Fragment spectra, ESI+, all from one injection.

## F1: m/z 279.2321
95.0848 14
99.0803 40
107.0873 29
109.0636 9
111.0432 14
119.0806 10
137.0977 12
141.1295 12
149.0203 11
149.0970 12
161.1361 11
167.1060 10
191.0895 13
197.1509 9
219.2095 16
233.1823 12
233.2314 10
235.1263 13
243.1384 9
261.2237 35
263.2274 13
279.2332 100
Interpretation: Ion formula C18H31O2+; adduct and structure open. Eluted at 6.4 min.

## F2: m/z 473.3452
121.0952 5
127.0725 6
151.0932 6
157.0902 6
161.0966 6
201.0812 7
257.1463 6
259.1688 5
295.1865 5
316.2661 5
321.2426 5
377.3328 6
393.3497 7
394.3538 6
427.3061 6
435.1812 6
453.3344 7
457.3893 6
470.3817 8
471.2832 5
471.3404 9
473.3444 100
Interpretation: Ion formula probably C26H49O7+. This scan alone may not settle the call. Eluted at 6.4 min.

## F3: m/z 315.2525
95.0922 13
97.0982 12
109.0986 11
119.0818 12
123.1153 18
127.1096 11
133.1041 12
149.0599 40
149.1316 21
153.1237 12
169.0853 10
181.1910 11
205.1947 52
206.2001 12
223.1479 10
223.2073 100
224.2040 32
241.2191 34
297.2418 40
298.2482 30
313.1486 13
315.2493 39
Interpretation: C18H35O4+; most likely C18H34O4 as [M+H]+. No structure assigned. Eluted at 6.4 min.

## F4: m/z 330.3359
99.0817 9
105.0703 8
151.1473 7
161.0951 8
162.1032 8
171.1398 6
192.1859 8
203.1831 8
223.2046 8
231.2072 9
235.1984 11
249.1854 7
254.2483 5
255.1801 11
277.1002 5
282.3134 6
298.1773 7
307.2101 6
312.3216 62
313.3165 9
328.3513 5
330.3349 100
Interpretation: Ion formula C20H44NO2+; adduct and structure open. This scan alone may not settle the call. Eluted at 6.4 min.

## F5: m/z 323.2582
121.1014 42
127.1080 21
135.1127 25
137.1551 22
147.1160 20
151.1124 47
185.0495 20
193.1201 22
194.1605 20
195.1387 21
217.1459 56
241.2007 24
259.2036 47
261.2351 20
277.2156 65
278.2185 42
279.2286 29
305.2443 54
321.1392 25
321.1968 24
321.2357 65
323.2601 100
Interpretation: Ion formula C20H35O3+; adduct and structure open. Much of the strong signal is not assigned to this ion. Eluted at 6.5 min.

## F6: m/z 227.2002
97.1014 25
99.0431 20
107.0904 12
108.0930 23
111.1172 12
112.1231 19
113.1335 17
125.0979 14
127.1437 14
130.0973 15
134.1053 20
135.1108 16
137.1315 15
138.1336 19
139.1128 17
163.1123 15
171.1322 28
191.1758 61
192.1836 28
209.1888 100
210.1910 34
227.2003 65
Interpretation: C14H27O2+; most likely C14H26O2 as [M+H]+. No structure assigned. Eluted at 6.5 min.

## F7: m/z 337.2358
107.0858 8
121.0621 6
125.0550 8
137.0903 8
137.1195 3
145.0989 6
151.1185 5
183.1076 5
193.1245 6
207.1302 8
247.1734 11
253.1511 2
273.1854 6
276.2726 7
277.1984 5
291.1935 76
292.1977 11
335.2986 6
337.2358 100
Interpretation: Ion formula C20H33O4+; adduct and structure open. This scan alone may not settle the call. Eluted at 6.4 min.
Peak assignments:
  337.2358 = C20H33O4+ precursor
  291.1935 = C18H27O3+ (loss of C2H6O)
  273.1854 = C18H25O2+ (loss of C2H8O2)
  107.0858 = C8H11+

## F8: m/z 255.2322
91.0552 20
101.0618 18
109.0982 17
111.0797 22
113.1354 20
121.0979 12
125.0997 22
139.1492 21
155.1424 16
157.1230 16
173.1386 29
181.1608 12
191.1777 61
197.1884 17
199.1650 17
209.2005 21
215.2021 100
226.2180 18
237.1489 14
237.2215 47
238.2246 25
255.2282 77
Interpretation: Losses from the precursor: H2O to 237.2215. Low-mass fragments fit 157.1230 C9H17O2+, 139.1492 C10H19+. Eluted at 6.5 min.

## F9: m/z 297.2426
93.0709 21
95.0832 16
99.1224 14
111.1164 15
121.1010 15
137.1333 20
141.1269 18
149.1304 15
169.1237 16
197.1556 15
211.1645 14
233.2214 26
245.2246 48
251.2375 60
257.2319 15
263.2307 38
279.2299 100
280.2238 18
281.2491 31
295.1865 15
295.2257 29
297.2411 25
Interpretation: Ion formula C18H33O3+; adduct and structure open. Eluted at 6.5 min.

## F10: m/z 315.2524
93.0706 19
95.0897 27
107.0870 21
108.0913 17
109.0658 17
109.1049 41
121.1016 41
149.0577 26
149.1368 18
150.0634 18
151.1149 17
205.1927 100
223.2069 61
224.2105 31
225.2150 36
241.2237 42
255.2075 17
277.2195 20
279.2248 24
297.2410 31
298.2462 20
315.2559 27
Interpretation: C18H35O4+; most likely C18H34O4 as [M+H]+. No structure assigned. Much of the strong signal is not assigned to this ion. Eluted at 6.4 min.

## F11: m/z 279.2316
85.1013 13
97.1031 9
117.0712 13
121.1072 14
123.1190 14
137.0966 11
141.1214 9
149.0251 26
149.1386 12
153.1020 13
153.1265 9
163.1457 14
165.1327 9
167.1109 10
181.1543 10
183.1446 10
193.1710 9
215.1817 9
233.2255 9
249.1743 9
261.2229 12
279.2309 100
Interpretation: Ion formula probably C18H31O2+. Eluted at 6.4 min.

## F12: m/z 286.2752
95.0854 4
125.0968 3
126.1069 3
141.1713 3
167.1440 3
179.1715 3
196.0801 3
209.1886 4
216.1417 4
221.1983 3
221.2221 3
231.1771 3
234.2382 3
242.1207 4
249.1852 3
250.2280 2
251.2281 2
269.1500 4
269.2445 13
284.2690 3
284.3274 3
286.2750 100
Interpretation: Ion formula C17H36NO2+; adduct and structure open. This scan alone may not settle the call. Eluted at 6.4 min.

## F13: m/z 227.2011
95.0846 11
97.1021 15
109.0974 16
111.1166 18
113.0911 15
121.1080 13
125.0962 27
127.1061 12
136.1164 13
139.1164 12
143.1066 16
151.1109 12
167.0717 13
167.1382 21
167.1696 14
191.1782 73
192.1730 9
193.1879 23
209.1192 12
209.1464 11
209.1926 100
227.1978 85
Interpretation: Low-mass fragments fit 111.1166 C8H15+, 97.1021 C7H13+. Eluted at 6.5 min.

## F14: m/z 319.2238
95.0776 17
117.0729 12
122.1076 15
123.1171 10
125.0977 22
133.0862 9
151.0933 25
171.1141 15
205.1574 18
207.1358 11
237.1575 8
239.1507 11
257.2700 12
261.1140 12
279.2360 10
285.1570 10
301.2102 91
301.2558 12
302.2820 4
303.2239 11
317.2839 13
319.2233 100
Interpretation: Ion formula probably C20H31O3+. This scan alone may not settle the call. Eluted at 6.4 min.

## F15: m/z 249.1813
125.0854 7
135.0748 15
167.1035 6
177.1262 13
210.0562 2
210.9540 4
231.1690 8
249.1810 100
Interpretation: Ion formula C14H26NaO2+; adduct and structure open. Another ion of the same compound would help confirm this. Eluted at 6.5 min.

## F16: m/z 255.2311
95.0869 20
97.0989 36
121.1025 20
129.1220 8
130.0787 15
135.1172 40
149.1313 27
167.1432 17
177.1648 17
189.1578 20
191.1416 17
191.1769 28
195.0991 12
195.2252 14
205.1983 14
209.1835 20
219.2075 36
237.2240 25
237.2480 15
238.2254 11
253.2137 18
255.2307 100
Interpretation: C16H31O2+; most likely C16H30O2 as [M+H]+. No structure assigned. Eluted at 6.4 min.

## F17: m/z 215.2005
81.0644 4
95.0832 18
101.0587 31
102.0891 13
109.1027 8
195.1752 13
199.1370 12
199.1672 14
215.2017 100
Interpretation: Ion formula probably C13H27O2+. Eluted at 6.5 min.

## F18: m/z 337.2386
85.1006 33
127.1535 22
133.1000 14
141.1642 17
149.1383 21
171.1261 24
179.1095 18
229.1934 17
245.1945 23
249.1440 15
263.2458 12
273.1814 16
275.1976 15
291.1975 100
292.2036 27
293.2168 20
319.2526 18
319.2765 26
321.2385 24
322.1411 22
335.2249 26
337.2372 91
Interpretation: Ion formula C20H33O4+; adduct and structure open. This scan alone may not settle the call. Eluted at 6.4 min.

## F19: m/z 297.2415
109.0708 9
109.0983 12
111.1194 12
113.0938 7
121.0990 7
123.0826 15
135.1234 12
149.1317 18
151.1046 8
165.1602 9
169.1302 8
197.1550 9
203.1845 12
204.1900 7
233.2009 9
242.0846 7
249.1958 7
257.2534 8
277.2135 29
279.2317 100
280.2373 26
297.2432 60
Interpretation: C18H33O3+; most likely C18H32O3 as [M+H]+. No structure assigned. Eluted at 6.3 min.
Peak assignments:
  297.2432 = C18H33O3+ precursor
  279.2317 = C18H31O2+ (loss of H2O)
  149.1317 = C11H17+

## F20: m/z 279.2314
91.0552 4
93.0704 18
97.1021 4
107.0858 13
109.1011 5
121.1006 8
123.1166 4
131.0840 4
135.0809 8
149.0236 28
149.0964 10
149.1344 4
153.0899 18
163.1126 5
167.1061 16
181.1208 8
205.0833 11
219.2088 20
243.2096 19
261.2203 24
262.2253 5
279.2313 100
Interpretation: Ion formula C18H31O2+; adduct and structure open. Eluted at 6.3 min.
Peak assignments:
  279.2313 = C18H31O2+ precursor
  261.2203 = C18H29O+ (loss of H2O)
  243.2096 = C18H27+ (loss of 2 H2O)
  219.2088 = C16H27+ (loss of C2H4O2)
  181.1208 = C11H17O2+ (loss of C7H14)
  167.1061 = C10H15O2+
  163.1126 = C11H15O+
  153.0899 = C9H13O2+
  149.0964 = C10H13O+
  135.0809 = C9H11O+
  123.1166 = C9H15+
  121.1006 = C9H13+
  109.1011 = C8H13+
  107.0858 = C8H11+
  97.1021 = C7H13+
  93.0704 = C7H9+
  91.0552 = C7H7+

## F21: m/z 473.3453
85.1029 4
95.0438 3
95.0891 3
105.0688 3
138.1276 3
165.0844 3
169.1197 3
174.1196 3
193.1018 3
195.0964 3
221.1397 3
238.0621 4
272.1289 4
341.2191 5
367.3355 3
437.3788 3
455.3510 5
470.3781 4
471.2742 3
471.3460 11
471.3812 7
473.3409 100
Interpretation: Low-mass fragments fit 138.1276 C9H16N+. Eluted at 6.4 min.

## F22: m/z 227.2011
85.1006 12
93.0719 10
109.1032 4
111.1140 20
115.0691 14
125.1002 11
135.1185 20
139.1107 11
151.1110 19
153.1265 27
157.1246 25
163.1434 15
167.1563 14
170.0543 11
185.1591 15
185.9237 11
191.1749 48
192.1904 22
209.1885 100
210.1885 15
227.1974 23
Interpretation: C14H27O2+; most likely C14H26O2 as [M+H]+. No structure assigned. Much of the strong signal is not assigned to this ion. Eluted at 6.4 min.

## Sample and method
Source: Homo sapiens
MS platform: maXis
Preparation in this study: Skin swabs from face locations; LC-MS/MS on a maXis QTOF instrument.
Time: day 1, 24 hours after first use
Treatment: Colgate facial cleanser
Material: facial skin swab
Project: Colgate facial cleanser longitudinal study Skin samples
